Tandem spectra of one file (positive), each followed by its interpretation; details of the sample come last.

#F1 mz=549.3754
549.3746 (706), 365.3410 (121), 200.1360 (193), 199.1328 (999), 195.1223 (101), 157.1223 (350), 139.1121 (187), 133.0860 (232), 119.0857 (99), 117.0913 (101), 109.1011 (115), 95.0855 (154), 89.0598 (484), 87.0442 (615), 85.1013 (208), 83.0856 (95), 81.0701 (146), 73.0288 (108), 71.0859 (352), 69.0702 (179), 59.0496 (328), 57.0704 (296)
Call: Best ion formula, uncertain: C30H54NaO7+. RT = 324 s

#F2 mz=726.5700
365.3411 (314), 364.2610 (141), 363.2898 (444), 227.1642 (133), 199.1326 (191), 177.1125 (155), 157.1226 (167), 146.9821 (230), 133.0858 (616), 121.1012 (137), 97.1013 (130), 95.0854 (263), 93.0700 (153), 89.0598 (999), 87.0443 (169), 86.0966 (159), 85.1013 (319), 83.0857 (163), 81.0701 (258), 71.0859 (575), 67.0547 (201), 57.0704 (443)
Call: Fragments with one fitting formula: 95.0854 C7H11+, 89.0598 C4H9O2+, 85.1013 C6H13+, 71.0859 C5H11+, 57.0704 C4H9+. RT = 322 s

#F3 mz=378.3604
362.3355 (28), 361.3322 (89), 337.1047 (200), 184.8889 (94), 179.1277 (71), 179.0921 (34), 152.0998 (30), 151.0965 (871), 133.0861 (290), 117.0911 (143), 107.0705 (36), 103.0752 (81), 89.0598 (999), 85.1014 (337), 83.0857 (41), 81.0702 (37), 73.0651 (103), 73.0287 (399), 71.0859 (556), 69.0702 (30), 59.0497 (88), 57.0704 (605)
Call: Tentatively 2-[2-(2-pentadecoxyethoxy)ethoxy]ethanol, CCCCCCCCCCCCCCCOCCOCCOCCO or a related isomer (C21H44O4, [M+NH4]+). This scan alone may not settle the call. (p = 0.54). RT = 322 s.
Possible structures for C21H44O4 [M+NH4]+ (probability): 2-[2-(2-pentadecoxyethoxy)ethoxy]ethanol, CCCCCCCCCCCCCCCOCCOCCOCCO, p=54% | not listed, p=46%

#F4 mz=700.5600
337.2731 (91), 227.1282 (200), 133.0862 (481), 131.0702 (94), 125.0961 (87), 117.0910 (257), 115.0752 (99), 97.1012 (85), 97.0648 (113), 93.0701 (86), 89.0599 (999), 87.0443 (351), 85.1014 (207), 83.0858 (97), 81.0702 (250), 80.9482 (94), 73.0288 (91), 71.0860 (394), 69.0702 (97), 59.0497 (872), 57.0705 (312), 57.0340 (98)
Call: Main product ions: 89.0599 C4H9O2+, 59.0497 C3H7O+. Best ion formula, uncertain: C36H78NO11+. Likely class: Organooxygen compounds. (p = 0.77). RT = 328 s.
Possible structures for C36H74O11 [M+NH4]+ (probability): CCCCCCCCCCCCCCCCOCCOCCOCCOCCOCCOCCOCCOCCOCCOCCO, p=4% | CCCCCCCCCCCCOCC(C)OCC(C)OCC(C)OCC(C)OCCOCCOCCOCCOCCOCCO, p=4% | CCCCCCCCCCCCCCOCC(C)OCC(C)OCCOCCOCCOCCOCCOCCOCCOCCO (in silico), p=3% | not listed, p=89%

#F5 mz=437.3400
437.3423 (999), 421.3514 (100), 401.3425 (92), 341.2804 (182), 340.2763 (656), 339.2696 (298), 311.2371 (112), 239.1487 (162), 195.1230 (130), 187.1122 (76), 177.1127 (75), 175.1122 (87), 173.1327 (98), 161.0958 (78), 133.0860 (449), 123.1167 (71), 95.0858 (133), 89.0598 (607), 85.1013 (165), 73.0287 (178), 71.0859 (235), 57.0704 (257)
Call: Fragments with one fitting formula: 89.0598 C4H9O2+, 85.1013 C6H13+, 73.0287 C3H5O2+, 71.0859 C5H11+, 57.0704 C4H9+. RT = 329 s

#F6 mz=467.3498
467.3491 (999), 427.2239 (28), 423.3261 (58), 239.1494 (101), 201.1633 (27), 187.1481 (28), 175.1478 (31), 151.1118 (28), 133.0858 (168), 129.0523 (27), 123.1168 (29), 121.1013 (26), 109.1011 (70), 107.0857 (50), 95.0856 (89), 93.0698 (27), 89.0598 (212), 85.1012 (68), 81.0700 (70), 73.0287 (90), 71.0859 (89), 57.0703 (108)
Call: Best ion formula, uncertain: C29H48NaO3+. Another ion of the same compound would help confirm this. (p = 0.87). RT = 326 s

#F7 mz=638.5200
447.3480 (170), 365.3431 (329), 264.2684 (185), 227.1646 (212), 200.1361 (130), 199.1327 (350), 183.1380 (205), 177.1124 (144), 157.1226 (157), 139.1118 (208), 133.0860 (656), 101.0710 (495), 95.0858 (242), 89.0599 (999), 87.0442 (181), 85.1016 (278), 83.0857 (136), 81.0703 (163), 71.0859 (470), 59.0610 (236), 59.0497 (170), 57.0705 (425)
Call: C34H72NO9+; most likely C34H68O9 as [M+NH4]+. No structure assigned. This scan alone may not settle the call. (p = 0.87). RT = 327 s.
Possible structures for C34H68O9 [M+NH4]+ (probability): CCCCCCCCC=CCCCCCCCCOCCOCCOCCOCCOCCOCCOCCOCCO, p=9% | CCCCCCCCC=CCCCCCCCCC(O)COCCOCCOCCOCCOCCOCCOCCO, p=5% | not listed, p=86%

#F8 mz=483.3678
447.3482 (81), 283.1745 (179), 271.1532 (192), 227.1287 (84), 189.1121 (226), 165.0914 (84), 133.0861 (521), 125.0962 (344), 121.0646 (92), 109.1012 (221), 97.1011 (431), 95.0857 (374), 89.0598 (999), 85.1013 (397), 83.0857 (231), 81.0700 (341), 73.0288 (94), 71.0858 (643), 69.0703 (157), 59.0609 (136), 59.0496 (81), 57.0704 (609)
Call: Candidate ion formulas, none certain: C28H51O6+ (93% of fragment height). If right, neutral C28H50O6, [M+H]+. Under C28H51O6+: peaks explained: 97.1011 C7H13+, 71.0858 C5H11+, 57.0704 C4H9+. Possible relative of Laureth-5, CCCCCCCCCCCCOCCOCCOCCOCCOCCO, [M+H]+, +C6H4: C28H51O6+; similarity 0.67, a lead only. RT = 322 s

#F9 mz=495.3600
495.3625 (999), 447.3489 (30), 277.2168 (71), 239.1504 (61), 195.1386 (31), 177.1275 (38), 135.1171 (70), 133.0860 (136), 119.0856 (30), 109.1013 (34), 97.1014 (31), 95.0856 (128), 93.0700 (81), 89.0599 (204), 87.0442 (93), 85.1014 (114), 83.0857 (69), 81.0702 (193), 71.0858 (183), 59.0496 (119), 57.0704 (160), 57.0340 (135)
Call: Fragments with one fitting formula: 89.0599 C4H9O2+, 81.0702 C6H9+, 71.0858 C5H11+, 57.0704 C4H9+, 57.0340 C3H5O+. RT = 324 s

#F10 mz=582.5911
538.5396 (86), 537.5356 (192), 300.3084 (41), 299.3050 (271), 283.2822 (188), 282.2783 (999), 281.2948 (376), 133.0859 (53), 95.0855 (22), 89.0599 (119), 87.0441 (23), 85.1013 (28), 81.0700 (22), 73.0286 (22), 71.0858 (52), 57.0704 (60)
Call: Losses from the precursor: C2H7N to 537.5356. Best ion formula, uncertain: C36H76N3O2+. (p = 0.58). RT = 328 s.
Possible structures for C36H72N2O2 [M+NH4]+ (probability): N-[2-(hexadecanoylamino)ethyl]octadecanamide, CCCCCCCCCCCCCCCCCC(=O)NCCNC(=O)CCCCCCCCCCCCCCC, p=16% | not listed, p=84%

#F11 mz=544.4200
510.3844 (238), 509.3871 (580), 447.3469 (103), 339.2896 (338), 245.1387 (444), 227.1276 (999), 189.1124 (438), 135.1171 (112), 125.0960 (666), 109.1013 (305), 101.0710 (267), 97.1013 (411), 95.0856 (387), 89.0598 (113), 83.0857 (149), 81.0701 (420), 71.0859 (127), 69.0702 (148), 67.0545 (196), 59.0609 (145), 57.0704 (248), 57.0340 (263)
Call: Main product ions: 509.3871 C30H53O6+, 227.1276 C12H19O4+, 125.0960 C8H13O+. Best ion formula, uncertain: C30H58NO7+. RT = 325 s

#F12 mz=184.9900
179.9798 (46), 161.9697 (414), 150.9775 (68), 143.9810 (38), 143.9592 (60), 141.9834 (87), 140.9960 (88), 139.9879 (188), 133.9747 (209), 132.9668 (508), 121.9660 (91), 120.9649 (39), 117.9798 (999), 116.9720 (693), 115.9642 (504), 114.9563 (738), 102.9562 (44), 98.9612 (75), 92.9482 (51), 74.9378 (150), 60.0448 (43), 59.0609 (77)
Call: Reads as inorganic or metal-containing ion. (p = 0.80). RT = 326 s

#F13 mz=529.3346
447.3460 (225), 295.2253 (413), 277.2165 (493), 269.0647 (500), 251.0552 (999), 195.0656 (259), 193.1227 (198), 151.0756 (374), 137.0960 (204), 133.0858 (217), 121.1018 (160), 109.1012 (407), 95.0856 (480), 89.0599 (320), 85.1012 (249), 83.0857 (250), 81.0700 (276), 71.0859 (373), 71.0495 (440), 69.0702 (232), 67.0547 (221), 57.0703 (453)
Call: Fragments with one fitting formula: 109.1012 C8H13+, 95.0856 C7H11+, 89.0599 C4H9O2+, 71.0859 C5H11+, 57.0703 C4H9+. RT = 321 s

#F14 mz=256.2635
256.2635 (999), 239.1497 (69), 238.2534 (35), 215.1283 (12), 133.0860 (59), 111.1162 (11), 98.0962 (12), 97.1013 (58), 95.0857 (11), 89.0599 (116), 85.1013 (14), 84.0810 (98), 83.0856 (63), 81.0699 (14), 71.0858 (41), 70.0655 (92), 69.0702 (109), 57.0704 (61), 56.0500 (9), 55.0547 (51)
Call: Losses from the precursor: H2O to 238.2534. Assigned ions: 97.1013 C7H13+, 84.0810 C5H10N+, 83.0856 C6H11+, 70.0655 C4H8N+, 69.0702 C5H9+, 57.0704 C4H9+. C16H34NO+; most likely C16H33NO as [M+H]+. No structure assigned. (p = 0.71). RT = 329 s

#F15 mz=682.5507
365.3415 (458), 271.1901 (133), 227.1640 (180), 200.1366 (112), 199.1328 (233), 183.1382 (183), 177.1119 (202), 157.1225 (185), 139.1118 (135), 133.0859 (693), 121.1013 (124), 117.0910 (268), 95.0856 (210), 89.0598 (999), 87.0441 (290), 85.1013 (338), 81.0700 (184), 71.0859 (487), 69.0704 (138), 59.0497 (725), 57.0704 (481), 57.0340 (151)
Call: Assigned ions: 365.3415 C24H45O2+, 87.0441 C4H7O2+, 85.1013 C6H13+, 71.0859 C5H11+, 59.0497 C3H7O+, 57.0704 C4H9+. Best ion formula, uncertain: C36H76NO10+. (p = 0.67). RT = 325 s.
Possible structures for C36H72O10 [M+NH4]+ (probability): CCCCCCCCC=CCCCCCCCCOCCOCCOCCOCCOCCOCCOCCOCCOCCO, p=10% | not listed, p=90%

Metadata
Species: Homo sapiens
Mass spectrometer: Q Exactive
This injection: extract: ethanol-water (9:1); method: C18 reverse phase, positive ESI, Q Exactive; material: feces; time: day 1
MassIVE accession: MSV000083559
